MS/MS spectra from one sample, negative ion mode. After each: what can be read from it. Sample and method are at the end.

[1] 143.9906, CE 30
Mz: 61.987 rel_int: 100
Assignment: Likely salt cluster ion: C2H3NO5Na-. Confidence 0.97. Observed at 1.2 min.

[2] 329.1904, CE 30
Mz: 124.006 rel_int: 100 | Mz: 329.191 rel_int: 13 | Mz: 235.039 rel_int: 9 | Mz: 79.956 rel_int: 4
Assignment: Formula candidates: C16H29N2O3S-, score 0.49. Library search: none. Observed at 1.2 min.

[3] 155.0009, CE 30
Mz: 59.013 rel_int: 100 ann: C2H3O2- (CH4O3S lost)
Assignment: Best ion formula, uncertain: C3H7O5S-. This ion alone may not settle the call. Confidence 0.67. Observed at 1.2 min.

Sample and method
Source: Mus musculus
Instrument: Thermo Q Exactive HF-X Orbitrap
Study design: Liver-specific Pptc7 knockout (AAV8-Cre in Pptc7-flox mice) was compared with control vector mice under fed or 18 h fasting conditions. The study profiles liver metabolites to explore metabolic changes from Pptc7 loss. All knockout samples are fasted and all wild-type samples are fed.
Run details: genotype: wild type; extract: acetonitrile/methanol/water 4/4/2; method: HILIC negative mode; treatment: fed (control); material: Liver
Project: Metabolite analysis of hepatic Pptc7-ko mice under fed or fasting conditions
